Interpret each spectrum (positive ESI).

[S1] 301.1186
[255.111 18] [C15H15N2O2+]
[242.093 9]
[241.097 100] [C14H13N2O2+]
[240.088 41]
[229.100 19] [C13H13N2O2+]
[227.119 30] [C14H15N2O+]
[227.081 15] [C13H11N2O2+]
[226.074 57]
[225.100 7]
[225.066 22] [C13H9N2O2+]
[213.099 25]
[213.073 7]
[212.093 20] [C10H14NO4+]
[211.089 20] [C13H11N2O+]
[210.094 9]
[199.122 15]
[199.088 11] [C12H11N2O+]
[198.080 24]
[197.079 11]
[193.076 9] [C13H9N2+]
[187.087 16] [C11H11N2O+]
[185.110 13]
[184.102 9]
[182.089 12]
[174.075 9] [C7H12NO4+]
[171.103 7]
[170.089 12]
[167.074 9]
Call: Ion C16H17N2O4+, likely [M+H]+ of C16H16N2O4; structure open. Estimated probability 0.76. Retention 230 s.
Chance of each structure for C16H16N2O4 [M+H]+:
COC(=O)c1cc(C)nc(-c2cc(C(=O)OC)cc(C)n2)c1 (5%)
COc1cc2c3c(ccnc3c1OC)N(CCC(=O)O)C=C2 (4%)
COc1cnc(C(OC)OC(C)=O)c2[nH]c3ccccc3c12 (3%)
none of these (88%)

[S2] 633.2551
[633.255 30] [precursor]
[430.169 3]
[429.165 14]
[428.155 4]
[427.150 13]
[411.156 4]
[399.155 4]
[369.143 2]
[327.133 11]
[326.126 5] [C15H20NO7+]
[317.113 4]
[301.117 11]
[300.142 22]
[299.139 100] [C17H19N2O3+]
[287.138 3]
[286.131 7] [C13H20NO6+]
[285.122 4]
[283.108 3]
[281.129 2]
[273.123 5]
[271.144 4]
[271.109 3]
[256.117 2]
[255.113 11] [C15H15N2O2+]
[229.098 2]
[207.110 2]
[205.097 9] [C11H13N2O2+]
[190.086 6] [C11H12NO2+]
Call: Ion formula probably C33H37N4O9+. Estimated probability 0.66. Retention 313 s.

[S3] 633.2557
[633.256 22] [precursor]
[430.170 3]
[429.166 11]
[428.154 2]
[427.150 12]
[411.155 4]
[399.155 4]
[369.144 3]
[328.136 2]
[327.133 12]
[326.126 4]
[317.114 4]
[315.135 2]
[301.119 9] [C16H17N2O4+]
[300.142 19]
[299.139 100] [C17H19N2O3+]
[287.138 4]
[286.131 6] [C13H20NO6+]
[285.123 4]
[283.107 4]
[273.124 4] [C15H17N2O3+]
[271.143 4]
[271.108 3]
[255.113 10] [C15H15N2O2+]
[229.099 4]
[205.099 7] [C11H13N2O2+]
[190.086 5] [C11H12NO2+]
[187.088 3]
Call: Ion formula probably C33H37N4O9+. Estimated probability 0.66. Retention 315 s.

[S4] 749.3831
[749.381 48] [precursor]
[575.286 9]
[489.231 42]
[471.219 10]
[461.238 27]
[445.241 9]
[433.242 13]
[418.193 35]
[400.186 12]
[372.151 11]
[354.173 18]
[332.198 39] [C18H26N3O3+]
[315.130 13]
[301.115 11]
[289.151 31]
[283.104 18]
[271.142 13]
[262.164 21]
[261.160 100]
[258.109 28]
[234.168 11]
[233.165 86] [C14H21N2O+]
[232.128 18]
[201.088 36]
[198.089 10] [C8H12N3O3+]
[185.127 11]
[175.112 25] [C12H15O+]
[120.081 31] [C8H10N+]
Call: Ion C34H53N8O11+, likely [M+H]+ of C34H52N8O11; structure open. Estimated probability 0.77. Retention 190 s.

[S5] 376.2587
[376.259 100] [precursor]
[358.246 2] [C21H32N3O2+]
[343.229 1]
[304.187 1]
[303.189 8]
[302.186 43] [C17H24N3O2+]
[295.194 1]
[294.185 2] [C20H24NO+]
[293.187 21] [C16H25N2O3+]
[292.202 40] [C16H26N3O2+]
[276.178 3]
[275.176 16] [C16H23N2O2+]
[274.192 2] [C16H24N3O+]
[263.255 3]
[262.252 30] [C18H32N+]
[260.237 2] [C18H30N+]
[219.117 3]
[218.131 14]
[210.112 5] [C11H16NO3+]
[209.129 29] [C11H17N2O2+]
[208.143 8]
[191.118 2]
[134.073 1]
[126.054 3]
[125.071 5] [C6H9N2O+]
[108.043 1]
[82.064 2]
Call: Tentatively CC(C)(C)C(=O)Nc1cc(NC(=O)C(C)(C)C)cc(NC(=O)C(C)(C)C)c1 (C21H33N3O3, [M+H]+). Class: Benzene and substituted derivatives. Estimated probability 0.69. Retention 328 s.
Chance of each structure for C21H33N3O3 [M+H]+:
CC(C)(C)C(=O)Nc1cc(NC(=O)C(C)(C)C)cc(NC(=O)C(C)(C)C)c1 (69%)
none of these (31%)

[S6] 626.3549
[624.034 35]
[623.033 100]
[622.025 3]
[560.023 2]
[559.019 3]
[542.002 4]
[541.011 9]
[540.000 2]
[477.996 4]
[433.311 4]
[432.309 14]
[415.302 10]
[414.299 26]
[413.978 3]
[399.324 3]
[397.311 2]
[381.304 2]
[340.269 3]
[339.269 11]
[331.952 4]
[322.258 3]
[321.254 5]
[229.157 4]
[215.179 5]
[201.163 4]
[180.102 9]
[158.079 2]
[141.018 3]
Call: Ion C32H52NO11+, likely [M+H]+ of C32H51NO11; structure open. Some main peaks are unassigned, so the spectrum may be mixed. Retention 289 s.

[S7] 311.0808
[311.081 10] [precursor]
[246.105 3]
[245.104 13] [C12H13N4O2+]
[236.033 2]
[230.079 6]
[218.023 10] [C6H8N3O4S+ (*S(=O)(=O)Nc1cc(OC)nc(OC)n1)]
[173.058 13]
[157.080 6]
[157.049 3]
[157.016 3]
[156.077 100] [C6H10N3O2+ (*Nc1cc(OC)nc(OC)n1)]
[156.012 27] [C6H6NO2S+ (*S(=O)(=O)c1ccc(N)cc1)]
[155.068 6]
[154.061 13] [C6H8N3O2+ (*Nc1cc(OC)nc(OC)n1)]
[141.054 6] [C7H9O3+]
[127.051 6] [C5H7N2O2+]
[110.060 3]
[109.048 3]
[108.045 37] [C6H6NO+]
[92.051 11] [C6H6N+ (*c1ccc(N)cc1)]
Call: [M+H]+ of C12H14N4O4S, probably Sulfadimethoxine, COc1cc(NS(=O)(=O)c2ccc(N)cc2)nc(OC)n1. Class: Benzene and substituted derivatives. Estimated probability 0.79. Retention 227 s.
Chance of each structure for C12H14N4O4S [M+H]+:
Sulfadimethoxine, COc1cc(NS(=O)(=O)c2ccc(N)cc2)nc(OC)n1 (79%)
sulphamoprine, COc1cc(OC)nc(NS(=O)(=O)c2ccc(N)cc2)n1 (9%)
Sulfadoxine, COc1ncnc(NS(=O)(=O)c2ccc(N)cc2)c1OC (5%)
none of these (7%)

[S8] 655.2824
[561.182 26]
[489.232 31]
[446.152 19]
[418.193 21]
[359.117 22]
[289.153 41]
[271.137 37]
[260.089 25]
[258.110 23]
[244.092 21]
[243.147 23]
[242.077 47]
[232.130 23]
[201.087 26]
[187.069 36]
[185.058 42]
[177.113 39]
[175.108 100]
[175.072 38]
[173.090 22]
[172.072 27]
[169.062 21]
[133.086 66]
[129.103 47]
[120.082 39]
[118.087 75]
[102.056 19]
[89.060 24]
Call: By mass alone: 120.082 C8H10N+, 118.087 C5H12NO2+, 102.056 C4H8NO2+, 89.060 C4H9O2+. Retention 208 s.

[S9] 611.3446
[609.347 5]
[581.323 3]
[486.263 3]
[333.177 2]
[319.163 3]
[304.171 6]
[304.138 2]
[303.168 12]
[287.147 4]
[244.118 2]
[219.128 2]
[184.071 3]
[182.110 5]
[182.082 3]
[181.104 12]
[180.102 100] [C10H14NO2+]
[136.076 2]
[129.100 2]
[124.079 3]
[121.089 2]
Call: Ion C33H47N4O7+, likely [M+H]+ of C33H46N4O7; structure open. Estimated probability 0.83. Retention 277 s.

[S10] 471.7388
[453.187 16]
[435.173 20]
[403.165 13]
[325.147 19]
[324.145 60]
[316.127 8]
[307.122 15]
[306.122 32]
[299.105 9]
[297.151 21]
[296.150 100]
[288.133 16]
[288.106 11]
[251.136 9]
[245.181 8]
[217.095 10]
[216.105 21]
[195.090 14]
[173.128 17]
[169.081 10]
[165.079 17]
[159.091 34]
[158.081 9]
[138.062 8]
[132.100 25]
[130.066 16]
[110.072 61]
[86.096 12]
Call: By mass alone: 130.066 C9H8N+, 86.096 C5H12N+. Retention 210 s.

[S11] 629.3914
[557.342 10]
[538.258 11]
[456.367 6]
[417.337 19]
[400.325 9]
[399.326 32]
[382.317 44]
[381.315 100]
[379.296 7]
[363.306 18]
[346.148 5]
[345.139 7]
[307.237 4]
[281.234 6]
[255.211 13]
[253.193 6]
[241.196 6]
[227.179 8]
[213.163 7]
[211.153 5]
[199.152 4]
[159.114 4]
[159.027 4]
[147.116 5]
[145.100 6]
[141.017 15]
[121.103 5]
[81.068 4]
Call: Ion C33H57O11+, likely [M+H]+ of C33H56O11; structure open. Some main peaks are unassigned, so the spectrum may be mixed. Retention 297 s.

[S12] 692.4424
[692.436 29] [precursor]
[690.466 5]
[690.090 4]
[675.413 4]
[619.279 5]
[618.376 5] [C27H56NO14+]
[408.158 4]
[295.120 4] [C15H19O6+]
[262.973 4]
[237.132 5] [C10H21O6+]
[225.069 6]
[221.139 7] [C10H21O5+]
[182.077 5]
[177.111 34]
[175.098 8] [C8H15O4+]
[164.121 5]
[154.164 4]
[134.089 8]
[133.086 100] [C6H13O3+]
[132.073 4]
[131.073 7]
[117.090 6] [C6H13O2+]
[113.060 4] [C6H9O2+]
[103.075 4] [C5H11O2+]
[95.049 6] [C6H7O+]
[89.061 30] [C4H9O2+]
[87.046 10]
[85.065 5] [C5H9O+]
Call: Ion C31H66NO15+, likely [M+NH4]+ of C31H62O15; structure open. This scan alone may not settle the call. Estimated probability 0.72. Retention 263 s.
Chance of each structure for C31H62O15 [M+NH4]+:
C=CCOCCOCCOCCOCCOCCOCCOCCOCCOCCOCCOCCOCCOCCOCCO (17%)
CC(C)(C)OC(=O)CCOCCOCCOCCOCCOCCOCCOCCOCCOCCOCCOCCOCCO (13%)
OCCOCCOCCOCCOCCOCCOCCOCCOCCOCCOCCOCCOCCOC1CCCCO1 (3%)
none of these (67%)

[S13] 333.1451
[331.208 15]
[331.170 8]
[283.108 38] [C16H15N2O3+]
[269.132 12]
[257.130 8] [C15H17N2O2+]
[256.109 12]
[255.113 51] [C15H15N2O2+]
[243.111 18]
[242.103 29] [C11H16NO5+]
[241.096 100] [C14H13N2O2+]
[240.090 33]
[237.098 10]
[228.119 7]
[227.117 42] [C14H15N2O+]
[227.079 10]
[226.109 8] [C11H16NO4+]
[226.075 27]
[214.103 7]
[213.102 39] [C13H13N2O+]
[212.092 22] [C10H14NO4+]
[210.090 16] [C14H12NO+]
[199.084 9]
[198.082 9]
[197.071 9] [C12H9N2O+]
[191.082 12] [C10H11N2O2+]
[174.091 26] [C11H12NO+]
[168.080 9] [C12H10N+]
[134.100 8]
Call: Ion C17H21N2O5+, likely [M+H]+ of C17H20N2O5; structure open. Estimated probability 0.88. Retention 235 s.

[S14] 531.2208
[531.216 68] [precursor]
[485.225 9]
[373.196 6] [C20H30NaO5+]
[357.188 6]
[356.192 28]
[355.188 100] [C20H28NaO4+]
[331.990 4]
[310.188 7]
[309.182 46] [C19H26NaO2+]
[287.195 5]
[217.024 5]
[199.024 7] [C8H7O6+]
[187.141 4]
[104.109 4]
Call: Ion C26H36NaO10+, likely [M+Na]+ of C26H36O10; structure open. Estimated probability 0.89. Retention 327 s.

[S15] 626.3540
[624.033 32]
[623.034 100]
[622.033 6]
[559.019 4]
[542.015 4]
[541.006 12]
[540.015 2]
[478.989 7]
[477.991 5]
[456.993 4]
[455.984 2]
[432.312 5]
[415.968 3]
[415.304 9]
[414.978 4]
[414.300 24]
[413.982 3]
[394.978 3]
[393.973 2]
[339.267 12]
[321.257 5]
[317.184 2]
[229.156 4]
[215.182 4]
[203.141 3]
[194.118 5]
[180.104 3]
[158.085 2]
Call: Ion C32H52NO11+, likely [M+H]+ of C32H51NO11; structure open. Some main peaks are unassigned, so the spectrum may be mixed. Retention 292 s.

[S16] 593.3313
[593.335 13] [precursor]
[591.336 7]
[471.264 6]
[470.269 23]
[469.253 16] [C30H33N2O3+]
[468.247 15] [C26H34N3O5+]
[467.240 6] [C28H35O6+]
[466.234 6] [C26H32N3O5+]
[382.206 4]
[346.187 7]
[345.179 56]
[344.174 100] [C22H22N3O+]
[343.166 92] [C19H23N2O4+]
[343.114 4]
[331.217 4]
[314.220 4]
[301.158 4]
[285.166 7] [C22H21+]
[184.070 12]
[147.051 4]
Call: Ion C33H45N4O6+, likely [M+H]+ of C33H44N4O6; structure open. Class: Tetrapyrroles and derivatives. Estimated probability 0.87. Retention 254 s.
Chance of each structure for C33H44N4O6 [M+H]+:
CCC1=C(C)C(=O)NC1CC1=NC(=Cc2[nH]c(CC3NC(=O)C(CC)C3C)c(C)c2CCC(=O)O)C(CCC(=O)O)=C1C (in silico) (12%)
CCC=C(C)C(Cc1[nH]c(C=C2N=C(CC3NC(=O)C(C)=C3CC)C(C)=C2CCC(=O)O)c(CCC(=O)O)c1C)NC=O (4%)
none of these (84%)

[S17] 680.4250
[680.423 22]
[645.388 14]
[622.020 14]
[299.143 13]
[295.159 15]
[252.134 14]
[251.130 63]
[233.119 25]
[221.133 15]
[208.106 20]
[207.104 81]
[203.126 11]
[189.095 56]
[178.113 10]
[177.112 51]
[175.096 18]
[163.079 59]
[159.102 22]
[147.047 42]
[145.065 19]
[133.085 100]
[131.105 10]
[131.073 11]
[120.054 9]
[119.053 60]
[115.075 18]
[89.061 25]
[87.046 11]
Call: Losses from the precursor: H2O + NH3 to 645.388. By mass alone: 89.061 C4H9O2+, 87.046 C4H7O2+. Retention 254 s.

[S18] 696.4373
[696.441 9] [precursor]
[680.416 5]
[679.413 14] [C30H63O16+]
[622.043 7]
[353.214 5] [C23H29O3+]
[309.194 4]
[307.173 4]
[285.122 5]
[265.166 5] [C12H25O6+ (*CCOCCOCCOCCOCCOCCO)]
[262.094 3]
[221.139 11] [C10H21O5+ (*CCOCCOCCOCCOCCO)]
[219.118 4]
[201.095 4]
[187.146 3]
[178.114 6]
[177.112 44] [C8H17O4+ (*CCOCCOCCOCCO)]
[175.099 7]
[163.055 4]
[134.090 10]
[133.086 100] [C6H13O3+ (*CCOCCOCCO)]
[133.053 3]
[131.070 4] [C6H11O3+]
[89.061 14] [C4H9O2+ (*CCOCCO)]
Call: [M+NH4]+ of C30H62O16, probably HO-PEG15-OH, OCCOCCOCCOCCOCCOCCOCCOCCOCCOCCOCCOCCOCCOCCOCCO. Class: Organooxygen compounds. Estimated probability 0.70. Retention 213 s.
Chance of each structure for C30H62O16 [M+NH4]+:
HO-PEG15-OH, OCCOCCOCCOCCOCCOCCOCCOCCOCCOCCOCCOCCOCCOCCOCCO (70%)
none of these (30%)

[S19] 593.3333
[593.332 17] [precursor]
[591.317 4]
[470.259 3]
[469.255 14] [C28H37O6+]
[468.248 17] [C26H34N3O5+]
[466.233 2]
[346.180 3]
[345.176 20]
[344.172 100]
[343.165 74]
[285.160 2]
[271.144 2]
[133.086 2]
Call: Ion C33H45N4O6+, likely [M+H]+ of C33H44N4O6; structure open. Estimated probability 0.73. Retention 248 s.
Chance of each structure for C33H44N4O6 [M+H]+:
CCC1=C(C)C(Cc2[nH]c(C=C3N=C(CC4NC(=O)C(C)C4CC)C(C)=C3CCC(=O)O)c(CCC(=O)O)c2C)NC1=O (in silico) (16%)
none of these (84%)

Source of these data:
Source: Homo sapiens
MS platform: maXis
Sample metadata: material: plasma
Project: S aureus infection biomarkers
Tags: GNPS, Metabolomics, plasma, human
